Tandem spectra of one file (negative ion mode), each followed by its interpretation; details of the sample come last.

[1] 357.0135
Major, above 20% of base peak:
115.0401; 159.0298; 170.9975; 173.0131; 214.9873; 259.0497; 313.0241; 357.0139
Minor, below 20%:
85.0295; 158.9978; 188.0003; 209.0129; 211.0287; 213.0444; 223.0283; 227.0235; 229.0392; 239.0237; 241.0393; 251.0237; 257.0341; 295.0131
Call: Neutral losses: CO2 to 313.0241. Fragments with one fitting formula: 159.0298 C6H7O5-, 115.0401 C5H7O3-, 85.0295 C4H5O2-. Energy setting: 27.5.

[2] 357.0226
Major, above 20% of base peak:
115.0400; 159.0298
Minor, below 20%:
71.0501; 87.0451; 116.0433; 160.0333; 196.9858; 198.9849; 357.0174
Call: Fragments with one fitting formula: 159.0298 C6H7O5-, 115.0400 C5H7O3-, 71.0501 C4H7O-. Energy setting: 27.5.

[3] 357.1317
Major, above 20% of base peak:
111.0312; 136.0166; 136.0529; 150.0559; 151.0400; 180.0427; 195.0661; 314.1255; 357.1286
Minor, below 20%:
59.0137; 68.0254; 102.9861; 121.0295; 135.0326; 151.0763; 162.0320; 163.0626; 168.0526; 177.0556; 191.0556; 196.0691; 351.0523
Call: Neutral losses: HNCO to 314.1255. Fragments with one fitting formula: 68.0254 C2H2N3-, 59.0137 C2H3O2-. Candidate ion formulas, none certain: C16H17N6O4- (score 0.43, explains 88%). Energy setting: 27.5.

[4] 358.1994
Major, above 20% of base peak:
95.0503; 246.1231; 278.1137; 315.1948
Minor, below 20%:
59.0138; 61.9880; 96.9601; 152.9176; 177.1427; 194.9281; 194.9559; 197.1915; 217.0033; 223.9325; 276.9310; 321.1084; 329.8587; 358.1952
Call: Neutral losses: HNCO to 315.1948. Fragments with one fitting formula: 95.0503 C6H7O-, 59.0138 C2H3O2-. Energy setting: 27.5.

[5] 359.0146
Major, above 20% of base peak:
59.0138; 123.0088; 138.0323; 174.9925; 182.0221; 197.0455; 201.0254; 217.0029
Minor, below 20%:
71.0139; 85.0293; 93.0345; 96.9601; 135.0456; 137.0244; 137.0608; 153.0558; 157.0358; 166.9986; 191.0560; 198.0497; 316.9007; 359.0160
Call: Fragments with one fitting formula: 153.0558 C8H9O3-, 59.0138 C2H3O2-. Energy setting: 27.5.

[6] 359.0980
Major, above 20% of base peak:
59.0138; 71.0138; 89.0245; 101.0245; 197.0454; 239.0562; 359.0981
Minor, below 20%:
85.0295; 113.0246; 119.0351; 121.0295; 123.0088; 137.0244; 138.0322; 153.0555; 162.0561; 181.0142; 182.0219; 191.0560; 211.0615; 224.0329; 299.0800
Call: [M-H]- of C15H20O10; a weak lead is COc1cc(C(=O)OCC2OC(O)C(O)C(O)C2O)cc(OC)c1O or something close to it. Energy setting: 27.5.
Assigned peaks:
- 59.0138: C2H3O2-
- 71.0138: C3H3O2-
- 85.0295: C4H5O2-
- 89.0245: C3H5O3-
- 101.0245: C4H5O3-
- 113.0246: C5H5O3-
- 119.0351: C4H7O4-
- 121.0295: C7H5O2-
- 137.0244: C7H5O3-
- 153.0555: C8H9O3-
- 181.0142: C8H5O5-
- 182.0219: C8H6O5-•
- 191.0560: C7H11O6-
- 197.0454: C9H9O5-
- 211.0615: C10H11O5-
- 239.0562: C11H11O6-
- 359.0981: precursor
Ranked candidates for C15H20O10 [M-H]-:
- 0.64 COc1cc(C(=O)OCC2OC(O)C(O)C(O)C2O)cc(OC)c1O
- 0.36 other

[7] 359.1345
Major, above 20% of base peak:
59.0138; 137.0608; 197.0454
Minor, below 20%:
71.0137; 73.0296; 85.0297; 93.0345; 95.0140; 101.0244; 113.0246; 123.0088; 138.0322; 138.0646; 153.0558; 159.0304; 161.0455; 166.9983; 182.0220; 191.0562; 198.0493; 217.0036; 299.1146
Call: [M+CH3COO]- of C14H20O7; a weak lead is OCCc1ccc(OC2OC(CO)C(O)C(O)C2O)cc1 or something close to it. Energy setting: 27.5.
Assigned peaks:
- 59.0138: C2H3O2-
- 71.0137: C3H3O2-
- 137.0608: C8H9O2-
- 138.0322: C7H6O3-•
- 153.0558: C8H9O3-
- 161.0455: C6H9O5-
- 182.0220: C8H6O5-•
- 191.0562: C7H11O6-
- 197.0454: C9H9O5-
Ranked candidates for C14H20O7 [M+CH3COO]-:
- 0.66 OCCc1ccc(OC2OC(CO)C(O)C(O)C2O)cc1
- 0.34 other

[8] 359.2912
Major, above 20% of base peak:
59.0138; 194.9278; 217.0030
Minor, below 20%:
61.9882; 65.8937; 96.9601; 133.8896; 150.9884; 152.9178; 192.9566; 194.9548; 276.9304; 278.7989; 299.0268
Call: Fragments with one fitting formula: 59.0138 C2H3O2-. Candidate ion formulas, none certain: C19H39N2O4- (score 0.17, explains 28%). Energy setting: 27.5.

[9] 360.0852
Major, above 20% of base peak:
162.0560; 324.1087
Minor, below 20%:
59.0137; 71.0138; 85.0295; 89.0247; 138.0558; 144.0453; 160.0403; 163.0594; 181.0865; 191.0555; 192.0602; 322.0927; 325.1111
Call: Neutral losses: HCl to 324.1087. Candidate ion formulas, none certain: C15H19ClNO7- (score 0.17, explains 84%). Energy setting: 27.5.

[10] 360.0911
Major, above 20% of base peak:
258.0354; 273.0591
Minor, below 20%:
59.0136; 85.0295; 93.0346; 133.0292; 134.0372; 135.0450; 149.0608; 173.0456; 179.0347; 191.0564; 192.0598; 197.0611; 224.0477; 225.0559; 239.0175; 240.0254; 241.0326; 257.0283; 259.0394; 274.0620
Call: Tentative composition C18H18NO5S-. Energy setting: 27.5.
Assigned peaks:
- 225.0559: C14H9O3-
- 241.0326: C14H9O2S-
- 258.0354: C14H10O3S-•
- 273.0591: C15H13O3S- loss of C3H5NO2

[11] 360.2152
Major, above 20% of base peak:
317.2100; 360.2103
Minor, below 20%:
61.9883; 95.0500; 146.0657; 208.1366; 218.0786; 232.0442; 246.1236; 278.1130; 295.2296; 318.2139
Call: Neutral losses: HNCO to 317.2100. Fragments with one fitting formula: 95.0500 C6H7O-. Energy setting: 27.5.

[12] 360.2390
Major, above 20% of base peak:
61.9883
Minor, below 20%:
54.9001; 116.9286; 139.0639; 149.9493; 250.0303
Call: Tentative composition C18H34NO6-. Energy setting: 27.5.

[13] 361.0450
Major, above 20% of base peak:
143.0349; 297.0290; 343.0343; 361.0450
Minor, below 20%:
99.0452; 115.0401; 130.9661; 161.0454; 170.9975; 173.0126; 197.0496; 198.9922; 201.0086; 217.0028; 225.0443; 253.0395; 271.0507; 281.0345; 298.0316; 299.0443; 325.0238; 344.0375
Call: Neutral losses: H2O to 343.0343, 2 H2O to 325.0238, CH2O2 + H2O to 297.0290. Candidate ion formulas, none certain: C10H17O12S- (score 0.61, explains 88%). The first would be C10H18O12S as [M-H]-. If C10H17O12S-: assigned ions: 343.0343 C10H15O11S-, 325.0238 C10H13O10S-, 297.0290 C9H13O9S-, 253.0395 C8H13O7S-, 225.0443 C7H13O6S-, 217.0028 C4H9O8S-, 198.9922 C4H7O7S-, 197.0496 C6H13O5S-, 170.9975 C3H7O6S-, 161.0454 C6H9O5-, 143.0349 C6H7O4-, 115.0401 C5H7O3-, 99.0452 C5H7O2-. Energy setting: 27.5.

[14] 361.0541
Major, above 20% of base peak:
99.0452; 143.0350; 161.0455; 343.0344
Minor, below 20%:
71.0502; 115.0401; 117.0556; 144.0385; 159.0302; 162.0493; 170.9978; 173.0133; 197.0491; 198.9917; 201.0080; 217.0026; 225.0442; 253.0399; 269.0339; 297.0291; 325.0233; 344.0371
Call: Fragments with one fitting formula: 161.0455 C6H9O5-, 143.0350 C6H7O4-, 115.0401 C5H7O3-, 99.0452 C5H7O2-. Energy setting: 27.5.

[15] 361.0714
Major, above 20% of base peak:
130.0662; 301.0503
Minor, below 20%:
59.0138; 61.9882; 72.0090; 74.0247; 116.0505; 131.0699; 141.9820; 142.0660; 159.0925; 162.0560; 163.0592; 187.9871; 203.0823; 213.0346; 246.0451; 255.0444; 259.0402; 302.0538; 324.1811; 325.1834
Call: Neutral losses: C2H4O2 to 301.0503. Candidate ion formulas, none certain: C13H17N2O8S- (score 0.87, explains 85%). The first would be C13H18N2O8S as [M-H]-. If C13H17N2O8S-: peaks explained: 301.0503 C11H13N2O6S-, 213.0346 C8H9N2O3S-, 203.0823 C11H11N2O2-, 187.9871 C2H6NO7S-, 162.0560 C9H8NO2-, 141.9820 CH4NO5S-, 130.0662 C9H8N-, 116.0505 C8H6N-, 74.0247 C2H4NO2-. Energy setting: 27.5.

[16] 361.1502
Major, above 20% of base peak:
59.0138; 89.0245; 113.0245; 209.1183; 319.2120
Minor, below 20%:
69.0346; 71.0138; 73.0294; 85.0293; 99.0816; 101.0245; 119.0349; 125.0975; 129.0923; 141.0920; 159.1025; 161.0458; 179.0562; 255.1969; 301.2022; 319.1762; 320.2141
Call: Likely formula C16H26O9 ([M-H]-, ion C16H25O9-). Energy setting: 27.5.
Assigned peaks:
- 59.0138: C2H3O2-
- 69.0346: C4H5O-
- 71.0138: C3H3O2-
- 73.0294: C3H5O2-
- 85.0293: C4H5O2-
- 89.0245: C3H5O3-
- 99.0816: C6H11O-
- 101.0245: C4H5O3-
- 113.0245: C5H5O3-
- 119.0349: C4H7O4-
- 125.0975: C8H13O-
- 129.0923: C7H13O2-
- 159.1025: C8H15O3-
- 179.0562: C6H11O6-
- 209.1183: C12H17O3-

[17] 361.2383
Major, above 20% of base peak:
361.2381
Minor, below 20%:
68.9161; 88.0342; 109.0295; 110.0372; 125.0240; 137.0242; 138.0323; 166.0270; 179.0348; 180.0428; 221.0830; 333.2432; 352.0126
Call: [M-H]- of C22H34O4; a weak lead is CCCCC=CCCCCCCCCCC1=C(O)C(=O)C(C)=C(O)C1=O or something close to it. Energy setting: 27.5.
Assigned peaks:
- 109.0295: C6H5O2-
- 110.0372: C6H6O2-•
- 125.0240: C6H5O3-
- 137.0242: C7H5O3-
- 138.0323: C7H6O3-•
- 166.0270: C8H6O4-•
- 179.0348: C9H7O4-
- 180.0428: C9H8O4-•
- 221.0830: C12H13O4-
- 333.2432: C21H33O3- loss of CO
- 361.2381: precursor
Ranked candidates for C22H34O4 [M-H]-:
- 0.41 CCCCC=CCCCCCCCCCC1=C(O)C(=O)C(C)=C(O)C1=O
- 0.04 CCCCC=CCCCCCCCCCC1=C(O)C(=O)C=C(OC)C1=O
- 0.55 other

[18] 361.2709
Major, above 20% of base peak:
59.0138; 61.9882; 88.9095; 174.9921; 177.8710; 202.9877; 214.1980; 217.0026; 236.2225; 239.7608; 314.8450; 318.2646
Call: Tentative composition C18H37N2O5-. Much of the strong signal is not assigned to this ion. Energy setting: 27.5.

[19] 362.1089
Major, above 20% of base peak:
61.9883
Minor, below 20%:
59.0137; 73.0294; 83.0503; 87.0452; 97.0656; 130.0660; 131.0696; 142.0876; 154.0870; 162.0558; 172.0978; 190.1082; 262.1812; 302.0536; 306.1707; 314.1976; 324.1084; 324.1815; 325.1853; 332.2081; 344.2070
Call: Candidate ion formulas, none certain: C14H20NO10- (score 0.74, explains 57%). If C14H20NO10-: main product ions: 162.0558 C9H8NO2-, 97.0656 C6H9O-, 73.0294 C3H5O2-. Energy setting: 27.5.

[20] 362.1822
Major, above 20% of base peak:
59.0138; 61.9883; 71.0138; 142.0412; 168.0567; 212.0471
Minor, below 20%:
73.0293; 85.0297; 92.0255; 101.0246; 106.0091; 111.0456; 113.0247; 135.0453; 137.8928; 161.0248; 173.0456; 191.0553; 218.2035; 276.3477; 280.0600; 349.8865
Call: Tentative composition C16H28NO8-. Energy setting: 27.5.
Assigned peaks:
- 59.0138: C2H3O2-
- 71.0138: C3H3O2-
- 73.0293: C3H5O2-
- 85.0297: C4H5O2-
- 101.0246: C4H5O3-
- 111.0456: C6H7O2-
- 113.0247: C5H5O3-
- 135.0453: C8H7O2-
- 161.0248: C9H5O3-
- 173.0456: C7H9O5-
- 191.0553: C7H11O6-

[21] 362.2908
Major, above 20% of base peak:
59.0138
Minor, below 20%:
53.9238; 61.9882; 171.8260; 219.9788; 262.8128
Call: Tentative composition C19H40NO5-. Energy setting: 27.5.
Assigned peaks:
- 59.0138: C2H3O2-
Ranked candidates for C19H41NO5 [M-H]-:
- 0.11 6-(tridecylamino)hexane-1,2,3,4,5-pentol, CCCCCCCCCCCCCNCC(O)C(O)C(O)C(O)CO
- 0.03 6-[dodecyl(methyl)amino]hexane-1,2,3,4,5-pentol, CCCCCCCCCCCCN(C)CC(O)C(O)C(O)C(O)CO
- 0.86 other

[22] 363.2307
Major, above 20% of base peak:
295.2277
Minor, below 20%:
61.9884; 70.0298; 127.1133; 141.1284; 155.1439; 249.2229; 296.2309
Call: Candidate ion formulas, none certain: C18H36O5P- (score 0.82, explains 79%). The first would be C18H37O5P as [M-H]-. If C18H36O5P-: fragments: 249.2229 C17H29O-, 141.1284 C9H17O-. Energy setting: 27.5.

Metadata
Organism listed for the study: Stemona japonica
Mass spectrometer: Q Exactive
Project: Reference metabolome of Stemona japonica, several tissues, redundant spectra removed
